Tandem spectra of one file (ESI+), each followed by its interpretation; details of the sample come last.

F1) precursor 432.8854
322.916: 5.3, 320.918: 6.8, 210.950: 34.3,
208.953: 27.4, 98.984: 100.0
Likely inorganic or metal-containing ion. Eluted at 4641 s.

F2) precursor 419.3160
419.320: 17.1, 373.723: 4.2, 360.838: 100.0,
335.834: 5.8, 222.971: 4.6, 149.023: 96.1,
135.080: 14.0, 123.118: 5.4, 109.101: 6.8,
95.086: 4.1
Likely formula C26H42O4 ([M+H]+, ion C26H43O4+). Eluted at 4650 s.
Fragment ions: 95.086 C7H11+ | 109.101 C8H13+ | 135.080 C9H11O+ | 149.023 C8H5O3+ | 419.320 precursor
Possible structures for C26H42O4 [M+H]+ (probability): Diisononyl phthalate, CC(C)CCCCCCOC(=O)c1ccccc1C(=O)OCCCCCCC(C)C (0.30) | Octyl decyl phthalate, CCCCCCCCCCOC(=O)c1ccccc1C(=O)OCCCCCCCC (0.04) | other (0.66)

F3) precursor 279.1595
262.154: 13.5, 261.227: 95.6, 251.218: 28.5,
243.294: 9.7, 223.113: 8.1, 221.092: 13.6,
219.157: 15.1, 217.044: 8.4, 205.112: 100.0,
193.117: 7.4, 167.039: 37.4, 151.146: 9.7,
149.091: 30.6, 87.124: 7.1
Composition C16H23O4+; not identified further. This scan alone may not settle the call. Much of the strong signal is not assigned to this ion. Eluted at 4654 s.

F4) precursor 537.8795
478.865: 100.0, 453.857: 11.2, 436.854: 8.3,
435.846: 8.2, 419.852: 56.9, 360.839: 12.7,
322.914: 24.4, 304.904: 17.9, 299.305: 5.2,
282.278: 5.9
Likely inorganic or metal-containing ion. Eluted at 4661 s.

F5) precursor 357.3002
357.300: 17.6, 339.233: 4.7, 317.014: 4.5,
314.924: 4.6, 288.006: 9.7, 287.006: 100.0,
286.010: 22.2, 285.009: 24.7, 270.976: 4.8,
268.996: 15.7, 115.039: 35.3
Likely formula C21H40O4 ([M+H]+, ion C21H41O4+). Eluted at 4662 s.

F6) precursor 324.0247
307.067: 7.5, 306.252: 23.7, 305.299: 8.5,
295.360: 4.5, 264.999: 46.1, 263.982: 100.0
Likely inorganic or metal-containing ion. This scan alone may not settle the call. Eluted at 4672 s.

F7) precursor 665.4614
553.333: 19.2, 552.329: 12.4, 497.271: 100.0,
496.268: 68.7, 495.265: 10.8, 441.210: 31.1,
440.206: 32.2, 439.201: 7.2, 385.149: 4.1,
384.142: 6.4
Tentative composition C42H64O4P+. The selected precursor is its M+2 isotope peak. Eluted at 4674 s.

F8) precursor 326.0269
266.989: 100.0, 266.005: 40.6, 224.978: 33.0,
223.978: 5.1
Likely inorganic or metal-containing ion. This scan alone may not settle the call. Eluted at 4679 s.

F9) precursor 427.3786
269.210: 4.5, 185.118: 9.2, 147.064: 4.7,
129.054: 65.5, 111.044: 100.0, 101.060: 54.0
Likely formula C26H50O4 ([M+H]+, ion C26H51O4+). Eluted at 4686 s.
Fragment ions: 101.060 C5H9O2+ | 111.044 C6H7O2+ | 129.054 C6H9O3+ | 147.064 C6H11O4+ | 185.118 C10H17O3+ | 269.210 C16H29O3+
Possible structures for C26H50O4 [M+H]+ (probability): bis(8-methylnonyl) hexanedioate, CC(C)CCCCCCCOC(=O)CCCCC(=O)OCCCCCCCC(C)C (0.21) | didecyl hexanedioate, CCCCCCCCCCOC(=O)CCCCC(=O)OCCCCCCCCCC (0.08) | bis(5-methyl-2-propan-2-ylhexyl) hexanedioate, CC(C)CCC(COC(=O)CCCCC(=O)OCC(CCC(C)C)C(C)C)C(C)C (0.03) | other (0.68)

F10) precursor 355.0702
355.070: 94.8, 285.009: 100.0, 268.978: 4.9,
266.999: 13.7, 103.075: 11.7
Likely siloxane background ion. Eluted at 4692 s.

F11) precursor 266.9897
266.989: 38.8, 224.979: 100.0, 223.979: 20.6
Likely inorganic or metal-containing ion. Eluted at 4704 s.

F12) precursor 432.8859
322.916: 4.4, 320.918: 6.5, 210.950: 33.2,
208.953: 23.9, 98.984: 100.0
Likely inorganic or metal-containing ion. Eluted at 4709 s.

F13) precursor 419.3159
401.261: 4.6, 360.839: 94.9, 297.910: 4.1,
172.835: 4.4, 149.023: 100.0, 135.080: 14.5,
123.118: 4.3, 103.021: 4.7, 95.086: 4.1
Likely formula C26H42O4 ([M+H]+, ion C26H43O4+). This scan alone may not settle the call. Eluted at 4716 s.
Fragment ions: 95.086 C7H11+ | 135.080 C9H11O+ | 149.023 C8H5O3+
Possible structures for C26H42O4 [M+H]+ (probability): Diisononyl phthalate, CC(C)CCCCCCOC(=O)c1ccccc1C(=O)OCCCCCCC(C)C (0.30) | Dinonyl phthalate, CCCCCCCCCOC(=O)c1ccccc1C(=O)OCCCCCCCCC (0.03) | Octyl decyl phthalate, CCCCCCCCCCOC(=O)c1ccccc1C(=O)OCCCCCCCC (0.03) | other (0.64)

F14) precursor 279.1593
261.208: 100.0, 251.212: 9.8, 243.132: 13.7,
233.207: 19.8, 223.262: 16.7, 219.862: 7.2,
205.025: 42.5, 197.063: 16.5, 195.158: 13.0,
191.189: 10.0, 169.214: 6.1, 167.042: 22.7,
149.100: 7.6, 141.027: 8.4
Tentative composition C16H23O4+. This scan alone may not settle the call. Much of the strong signal is not assigned to this ion. Eluted at 4720 s.

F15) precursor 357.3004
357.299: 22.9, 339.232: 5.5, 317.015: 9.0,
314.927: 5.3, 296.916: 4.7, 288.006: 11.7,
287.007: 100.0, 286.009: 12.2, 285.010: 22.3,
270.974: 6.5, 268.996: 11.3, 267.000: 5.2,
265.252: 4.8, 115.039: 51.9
Likely formula C21H40O4 ([M+H]+, ion C21H41O4+). Eluted at 4727 s.

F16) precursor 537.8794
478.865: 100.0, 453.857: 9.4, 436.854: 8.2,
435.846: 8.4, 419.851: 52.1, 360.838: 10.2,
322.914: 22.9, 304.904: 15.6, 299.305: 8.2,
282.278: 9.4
Likely inorganic or metal-containing ion. Eluted at 4728 s.

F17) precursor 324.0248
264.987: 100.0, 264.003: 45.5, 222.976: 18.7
Losses from the precursor: C2H4O2 to 264.003. Tentative formulas, best first: C8H16KNO8P+ (100% of fragment height). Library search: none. Eluted at 4737 s.

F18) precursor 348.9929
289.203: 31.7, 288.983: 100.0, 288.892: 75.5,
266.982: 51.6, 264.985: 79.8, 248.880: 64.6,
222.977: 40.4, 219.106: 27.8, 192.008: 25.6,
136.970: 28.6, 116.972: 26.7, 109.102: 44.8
Likely inorganic or metal-containing ion. Eluted at 4741 s.

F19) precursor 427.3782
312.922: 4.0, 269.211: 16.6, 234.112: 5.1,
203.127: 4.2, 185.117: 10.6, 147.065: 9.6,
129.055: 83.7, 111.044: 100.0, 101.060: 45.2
Likely formula C26H50O4 ([M+H]+, ion C26H51O4+). Eluted at 4753 s.
Fragment ions: 101.060 C5H9O2+ | 111.044 C6H7O2+ | 129.055 C6H9O3+ | 147.065 C6H11O4+ | 185.117 C10H17O3+ | 203.127 C10H19O4+ | 269.211 C16H29O3+
Possible structures for C26H50O4 [M+H]+ (probability): bis(8-methylnonyl) hexanedioate, CC(C)CCCCCCCOC(=O)CCCCC(=O)OCCCCCCCC(C)C (0.21) | didecyl hexanedioate, CCCCCCCCCCOC(=O)CCCCC(=O)OCCCCCCCCCC (0.08) | bis(5-methyl-2-propan-2-ylhexyl) hexanedioate, CC(C)CCC(COC(=O)CCCCC(=O)OCC(CCC(C)C)C(C)C)C(C)C (0.03) | other (0.68)

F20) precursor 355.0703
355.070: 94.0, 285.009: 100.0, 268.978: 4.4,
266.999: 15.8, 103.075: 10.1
Likely siloxane background ion. Eluted at 4758 s.

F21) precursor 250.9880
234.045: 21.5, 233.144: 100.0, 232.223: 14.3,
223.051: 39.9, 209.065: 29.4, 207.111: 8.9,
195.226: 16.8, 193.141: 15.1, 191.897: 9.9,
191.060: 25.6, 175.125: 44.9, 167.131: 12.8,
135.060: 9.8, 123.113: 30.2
Likely inorganic or metal-containing ion. This scan alone may not settle the call. Eluted at 4766 s.

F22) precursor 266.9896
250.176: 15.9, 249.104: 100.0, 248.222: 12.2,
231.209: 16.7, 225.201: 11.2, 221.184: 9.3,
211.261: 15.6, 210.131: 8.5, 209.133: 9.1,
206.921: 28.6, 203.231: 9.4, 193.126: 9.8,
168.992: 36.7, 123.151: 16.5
Likely inorganic or metal-containing ion. This scan alone may not settle the call. Eluted at 4770 s.

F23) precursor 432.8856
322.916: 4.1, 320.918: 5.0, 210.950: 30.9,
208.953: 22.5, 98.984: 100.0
Likely inorganic or metal-containing ion. Eluted at 4775 s.

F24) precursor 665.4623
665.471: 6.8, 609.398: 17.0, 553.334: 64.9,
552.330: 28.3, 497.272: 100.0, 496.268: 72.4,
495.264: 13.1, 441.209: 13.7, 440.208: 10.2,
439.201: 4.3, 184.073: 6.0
Tentative composition C42H64O4P+. The selected precursor is its M+2 isotope peak. Eluted at 4780 s.

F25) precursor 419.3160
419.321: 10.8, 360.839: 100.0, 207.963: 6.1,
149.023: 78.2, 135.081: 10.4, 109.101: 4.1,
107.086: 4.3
Likely formula C26H42O4 ([M+H]+, ion C26H43O4+). Eluted at 4782 s.

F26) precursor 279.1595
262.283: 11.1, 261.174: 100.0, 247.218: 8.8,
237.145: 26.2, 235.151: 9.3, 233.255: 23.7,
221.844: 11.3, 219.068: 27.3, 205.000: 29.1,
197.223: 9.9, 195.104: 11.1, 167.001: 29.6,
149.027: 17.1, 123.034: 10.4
Composition C16H23O4+; not identified further. This scan alone may not settle the call. Much of the strong signal is not assigned to this ion. Eluted at 4788 s.

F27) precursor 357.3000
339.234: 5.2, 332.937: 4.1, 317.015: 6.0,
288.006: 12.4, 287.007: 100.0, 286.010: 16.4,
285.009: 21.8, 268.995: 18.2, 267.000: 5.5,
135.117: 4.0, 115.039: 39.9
Likely formula C21H40O4 ([M+H]+, ion C21H41O4+). Eluted at 4793 s.

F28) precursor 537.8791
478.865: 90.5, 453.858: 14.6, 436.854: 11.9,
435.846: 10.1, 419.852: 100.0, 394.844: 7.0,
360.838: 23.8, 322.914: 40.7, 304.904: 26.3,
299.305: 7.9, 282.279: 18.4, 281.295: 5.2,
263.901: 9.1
Likely inorganic or metal-containing ion. Eluted at 4795 s.

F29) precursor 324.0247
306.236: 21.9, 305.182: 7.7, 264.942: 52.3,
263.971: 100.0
Likely inorganic or metal-containing ion. Eluted at 4804 s.

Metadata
Organism: Homo sapiens
Instrument: LTQ Orbitrap Velos
Preparation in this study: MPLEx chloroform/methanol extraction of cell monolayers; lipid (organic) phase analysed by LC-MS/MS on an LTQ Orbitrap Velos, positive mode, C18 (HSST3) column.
Treatment: mock infection
Strain: Calu-3
Material: cultured lung cells, lipid extract
Time: 0 h
Extract: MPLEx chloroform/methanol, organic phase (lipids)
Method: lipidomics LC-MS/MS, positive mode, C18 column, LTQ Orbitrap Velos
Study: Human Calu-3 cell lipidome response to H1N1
Tags: omics, lipidomics, H7N9
Repository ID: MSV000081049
